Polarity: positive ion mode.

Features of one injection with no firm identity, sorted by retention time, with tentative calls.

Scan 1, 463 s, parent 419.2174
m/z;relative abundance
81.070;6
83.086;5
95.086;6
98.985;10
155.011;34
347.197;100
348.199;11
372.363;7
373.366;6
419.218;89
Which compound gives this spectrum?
Fragments with one fitting formula: 95.086 C7H11+, 83.086 C6H11+, 81.070 C6H9+.

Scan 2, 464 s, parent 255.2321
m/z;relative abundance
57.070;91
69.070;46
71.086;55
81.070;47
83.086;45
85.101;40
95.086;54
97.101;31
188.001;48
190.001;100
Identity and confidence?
Composition C16H31O2+; not identified further. A better scan would help confirm this.
Peaks:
- 97.101 C7H13+
- 95.086 C7H11+
- 85.101 C6H13+
- 83.086 C6H11+
- 81.070 C6H9+
- 71.086 C5H11+
- 69.070 C5H9+
- 57.070 C4H9+

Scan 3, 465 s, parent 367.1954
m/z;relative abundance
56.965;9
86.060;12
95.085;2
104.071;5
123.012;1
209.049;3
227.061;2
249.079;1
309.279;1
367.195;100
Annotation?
Fragments with one fitting formula: 104.071 C4H10NO2+, 95.085 C7H11+, 86.060 C4H8NO+.

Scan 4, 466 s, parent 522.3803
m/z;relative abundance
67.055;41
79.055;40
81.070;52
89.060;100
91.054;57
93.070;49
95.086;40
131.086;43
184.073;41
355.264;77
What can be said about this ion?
Formula candidates: C30H52NO6+ (93% of fragment height). Under C30H52NO6+: fragment formulas: 131.086 C10H11+, 95.086 C7H11+, 93.070 C7H9+, 91.054 C7H7+, 81.070 C6H9+, 79.055 C6H7+, 67.055 C5H7+.

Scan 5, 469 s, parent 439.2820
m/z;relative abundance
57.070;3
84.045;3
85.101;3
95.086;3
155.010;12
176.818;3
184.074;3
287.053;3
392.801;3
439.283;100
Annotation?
Fragments with one fitting formula: 95.086 C7H11+, 85.101 C6H13+, 84.045 C4H6NO+, 57.070 C4H9+. Often a marker: 84.045 (glutamate or glutamine fragment); isomers are possible.

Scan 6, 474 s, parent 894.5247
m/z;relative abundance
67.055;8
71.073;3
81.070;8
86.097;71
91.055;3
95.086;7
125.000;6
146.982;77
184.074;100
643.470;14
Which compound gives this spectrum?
Fragments with one fitting formula: 95.086 C7H11+, 86.097 C5H12N+, 81.070 C6H9+, 67.055 C5H7+.

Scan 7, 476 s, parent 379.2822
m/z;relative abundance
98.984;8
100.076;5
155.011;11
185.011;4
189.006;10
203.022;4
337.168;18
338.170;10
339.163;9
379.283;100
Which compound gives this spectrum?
Composition C21H40NaO4+; not identified further. Another ion of the same compound would help confirm this.

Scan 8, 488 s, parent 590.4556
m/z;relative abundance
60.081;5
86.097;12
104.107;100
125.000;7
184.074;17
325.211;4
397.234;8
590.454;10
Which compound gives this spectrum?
Tentatively the lipid LPC O-24:2 (C32H64NO6P, [M+H]+).
Peaks:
- 590.454 C32H65NO6P+ precursor
- 184.074 C5H15NO4P+
- 125.000 C2H6O4P+
- 104.107 C5H14NO+
- 86.097 C5H12N+
- 60.081 C3H10N+

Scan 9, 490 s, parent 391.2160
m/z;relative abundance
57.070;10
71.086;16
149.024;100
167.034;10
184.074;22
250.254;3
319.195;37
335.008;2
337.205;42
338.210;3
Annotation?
Fragments with one fitting formula: 71.086 C5H11+, 57.070 C4H9+.

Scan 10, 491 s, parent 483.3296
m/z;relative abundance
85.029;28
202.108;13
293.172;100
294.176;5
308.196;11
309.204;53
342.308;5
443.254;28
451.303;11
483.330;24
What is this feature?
Precursor loses CH4O to 451.303. Fragments with one fitting formula: 85.029 C4H5O2+.

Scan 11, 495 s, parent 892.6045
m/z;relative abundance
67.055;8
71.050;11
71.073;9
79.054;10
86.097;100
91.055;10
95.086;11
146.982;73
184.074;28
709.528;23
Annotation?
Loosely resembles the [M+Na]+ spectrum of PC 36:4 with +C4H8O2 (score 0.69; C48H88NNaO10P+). Fragments with one fitting formula: 95.086 C7H11+, 91.055 C7H7+, 86.097 C5H12N+, 79.054 C6H7+, 71.050 C4H7O+, 67.055 C5H7+.

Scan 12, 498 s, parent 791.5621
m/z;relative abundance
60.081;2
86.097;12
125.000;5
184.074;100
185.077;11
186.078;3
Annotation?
Probably PC 34:2;O2, C42H80NO10P, as [M+H]+. The selected precursor is its M+1 isotope peak.

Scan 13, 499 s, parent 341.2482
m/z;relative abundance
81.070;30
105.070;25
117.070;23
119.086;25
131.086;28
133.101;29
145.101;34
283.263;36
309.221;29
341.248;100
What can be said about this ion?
Composition C23H33O2+; not identified further.
Peaks:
- 341.248 C23H33O2+ precursor
- 309.221 C22H29O+ (loss of CH4O)
- 145.101 C11H13+
- 133.101 C10H13+
- 131.086 C10H11+
- 119.086 C9H11+
- 117.070 C9H9+
- 105.070 C8H9+
- 81.070 C6H9+

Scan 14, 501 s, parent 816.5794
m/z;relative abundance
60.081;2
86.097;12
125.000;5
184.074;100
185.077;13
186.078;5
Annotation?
Tentative composition C44H83NO10P+. Likely class: Glycerophospholipids.
Peaks:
- 184.074 C5H15NO4P+
- 125.000 C2H6O4P+
- 86.097 C5H12N+

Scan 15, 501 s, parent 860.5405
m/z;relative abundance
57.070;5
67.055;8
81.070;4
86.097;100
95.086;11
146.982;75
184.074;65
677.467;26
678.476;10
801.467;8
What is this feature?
Tentative composition C46H80NNaO10P+. Another ion of the same compound would help confirm this.
Peaks:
- 801.467 C43H71NaO10P+ (loss of C3H9N)
- 677.467 C41H67NaO4P+
- 146.982 C2H5NaO4P+
- 95.086 C7H11+
- 86.097 C5H12N+
- 81.070 C6H9+
- 67.055 C5H7+
- 57.070 C4H9+

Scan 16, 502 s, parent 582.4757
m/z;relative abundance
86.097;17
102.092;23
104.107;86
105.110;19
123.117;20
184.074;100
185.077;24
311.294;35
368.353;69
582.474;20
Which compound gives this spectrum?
Fragments with one fitting formula: 123.117 C9H15+, 104.107 C5H14NO+, 102.092 C5H12NO+, 86.097 C5H12N+. Often a marker: 104.107 (choline); isomers are possible.

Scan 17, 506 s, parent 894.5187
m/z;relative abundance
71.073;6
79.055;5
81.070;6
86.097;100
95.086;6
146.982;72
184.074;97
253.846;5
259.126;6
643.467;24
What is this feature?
Fragments with one fitting formula: 95.086 C7H11+, 86.097 C5H12N+, 81.070 C6H9+, 79.055 C6H7+.

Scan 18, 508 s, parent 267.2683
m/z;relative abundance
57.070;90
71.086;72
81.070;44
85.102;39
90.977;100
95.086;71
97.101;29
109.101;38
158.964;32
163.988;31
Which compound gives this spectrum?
Composition C18H35O+; not identified further. Likely class: Fatty Acyls.
Peaks:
- 109.101 C8H13+
- 97.101 C7H13+
- 95.086 C7H11+
- 85.102 C6H13+
- 81.070 C6H9+
- 71.086 C5H11+
- 57.070 C4H9+

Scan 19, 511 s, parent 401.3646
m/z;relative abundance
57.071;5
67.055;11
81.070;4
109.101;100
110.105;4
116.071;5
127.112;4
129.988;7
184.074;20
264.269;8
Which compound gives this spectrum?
Formula candidates: C24H49O4+ (65% of fragment height). Fragments with one fitting formula: 109.101 C8H13+, 67.055 C5H7+, 57.071 C4H9+.

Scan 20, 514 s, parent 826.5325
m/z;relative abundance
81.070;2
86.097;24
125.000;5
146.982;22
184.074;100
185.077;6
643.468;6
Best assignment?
Tentative composition C46H78NNaO8P+. Another ion of the same compound would help confirm this.
Peaks:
- 643.468 C34H69NaO7P+
- 146.982 C2H5NaO4P+
- 86.097 C5H12N+

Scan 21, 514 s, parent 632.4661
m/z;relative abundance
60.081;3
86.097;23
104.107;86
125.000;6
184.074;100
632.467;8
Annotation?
Probably LPC 26:2, C34H66NO7P, as [M+H]+.
Peaks:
- 632.467 C34H67NO7P+ precursor
- 184.074 C5H15NO4P+
- 125.000 C2H6O4P+
- 104.107 C5H14NO+
- 86.097 C5H12N+

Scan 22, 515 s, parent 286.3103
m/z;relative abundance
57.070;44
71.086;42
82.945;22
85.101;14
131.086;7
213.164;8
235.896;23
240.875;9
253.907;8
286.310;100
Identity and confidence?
Tentative composition C18H40NO+. The call may need more than this one scan.
Peaks:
- 286.310 C18H40NO+ precursor
- 85.101 C6H13+
- 71.086 C5H11+
- 57.070 C4H9+

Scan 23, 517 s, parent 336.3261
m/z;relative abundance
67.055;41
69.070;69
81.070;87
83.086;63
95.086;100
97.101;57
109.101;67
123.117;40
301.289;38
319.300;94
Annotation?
Tentatively the lipid FA 22:2 amide (C22H41NO, [M+H]+).
Peaks:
- 319.300 C22H39O+ (loss of NH3)
- 301.289 C22H37+ (loss of H2O + NH3)
- 123.117 C9H15+
- 109.101 C8H13+
- 97.101 C7H13+
- 95.086 C7H11+
- 83.086 C6H11+
- 81.070 C6H9+
- 69.070 C5H9+
- 67.055 C5H7+

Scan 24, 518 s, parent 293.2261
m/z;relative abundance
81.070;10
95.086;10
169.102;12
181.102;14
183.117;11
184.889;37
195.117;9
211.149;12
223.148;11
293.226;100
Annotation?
Composition C22H29+; not identified further. Another ion of the same compound would help confirm this.
Peaks:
- 293.226 C22H29+ precursor
- 223.148 C17H19+ (loss of C5H10)
- 211.149 C16H19+ (loss of C6H10)
- 195.117 C15H15+ (loss of C7H14)
- 183.117 C14H15+
- 181.102 C14H13+
- 169.102 C13H13+
- 95.086 C7H11+
- 81.070 C6H9+

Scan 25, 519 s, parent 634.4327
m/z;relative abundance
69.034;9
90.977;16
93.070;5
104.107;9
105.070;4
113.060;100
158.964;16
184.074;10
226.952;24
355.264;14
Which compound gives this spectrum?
Fragments with one fitting formula: 113.060 C6H9O2+, 104.107 C5H14NO+, 69.034 C4H5O+.

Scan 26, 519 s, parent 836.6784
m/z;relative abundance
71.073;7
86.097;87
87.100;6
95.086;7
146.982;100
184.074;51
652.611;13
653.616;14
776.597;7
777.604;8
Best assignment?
Fragments with one fitting formula: 95.086 C7H11+, 86.097 C5H12N+.

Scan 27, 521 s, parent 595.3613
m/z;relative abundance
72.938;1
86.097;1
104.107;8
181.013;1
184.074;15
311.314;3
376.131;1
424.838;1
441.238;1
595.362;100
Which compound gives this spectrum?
Fragments with one fitting formula: 104.107 C5H14NO+, 86.097 C5H12N+. Often a marker: 104.107 (choline); isomers are possible.

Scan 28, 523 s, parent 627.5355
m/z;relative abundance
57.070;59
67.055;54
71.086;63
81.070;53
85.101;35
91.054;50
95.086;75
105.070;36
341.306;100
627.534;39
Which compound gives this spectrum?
Tentative composition C41H71O4+.
Peaks:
- 627.534 C41H71O4+ precursor
- 341.306 C21H41O3+
- 105.070 C8H9+
- 95.086 C7H11+
- 91.054 C7H7+
- 85.101 C6H13+
- 81.070 C6H9+
- 71.086 C5H11+
- 67.055 C5H7+
- 57.070 C4H9+

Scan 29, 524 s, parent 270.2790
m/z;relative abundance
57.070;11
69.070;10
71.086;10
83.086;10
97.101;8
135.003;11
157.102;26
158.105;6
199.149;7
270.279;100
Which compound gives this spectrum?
Tentative composition C17H36NO+.
Peaks:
- 270.279 C17H36NO+ precursor
- 97.101 C7H13+
- 83.086 C6H11+
- 71.086 C5H11+
- 69.070 C5H9+
- 57.070 C4H9+

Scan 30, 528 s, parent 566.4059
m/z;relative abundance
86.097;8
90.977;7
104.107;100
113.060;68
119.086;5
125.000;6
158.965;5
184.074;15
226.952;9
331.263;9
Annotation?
Formula candidates: C32H56NO7+ (83% of fragment height). Under C32H56NO7+: fragments: 331.263 C22H35O2+, 119.086 C9H11+, 113.060 C6H9O2+, 104.107 C5H14NO+, 86.097 C5H12N+.

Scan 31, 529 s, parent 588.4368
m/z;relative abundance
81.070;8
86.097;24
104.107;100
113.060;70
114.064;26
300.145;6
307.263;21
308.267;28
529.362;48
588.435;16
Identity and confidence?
Probably LPC O-22:0, C30H64NO6P, as [M+Na]+. A better scan would help confirm this.
Peaks:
- 588.435 C30H64NNaO6P+ precursor
- 529.362 C27H55NaO6P+ (loss of C3H9N)
- 307.263 C20H35O2+
- 113.060 C6H9O2+
- 104.107 C5H14NO+
- 86.097 C5H12N+
- 81.070 C6H9+

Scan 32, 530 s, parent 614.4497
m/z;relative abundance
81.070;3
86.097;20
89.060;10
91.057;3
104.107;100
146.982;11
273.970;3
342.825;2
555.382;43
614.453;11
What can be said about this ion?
Tentatively the lipid LPC O-24:1 (C32H66NO6P, [M+Na]+).
Peaks:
- 614.453 C32H66NNaO6P+ precursor
- 146.982 C2H5NaO4P+
- 104.107 C5H14NO+
- 86.097 C5H12N+

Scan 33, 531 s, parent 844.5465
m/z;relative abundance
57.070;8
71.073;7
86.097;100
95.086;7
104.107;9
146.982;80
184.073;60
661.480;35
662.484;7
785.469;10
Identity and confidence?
Probably PC 38:6;O, C46H80NO9P, as [M+Na]+.
Peaks:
- 146.982 C2H5NaO4P+
- 104.107 C5H14NO+
- 95.086 C7H11+
- 86.097 C5H12N+
- 57.070 C4H9+

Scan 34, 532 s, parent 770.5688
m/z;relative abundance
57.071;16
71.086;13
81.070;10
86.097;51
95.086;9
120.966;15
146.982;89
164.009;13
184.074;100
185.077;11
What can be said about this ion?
Tentative composition C43H81NO8P+.
Peaks:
- 184.074 C5H15NO4P+
- 95.086 C7H11+
- 86.097 C5H12N+
- 81.070 C6H9+
- 71.086 C5H11+
- 57.071 C4H9+
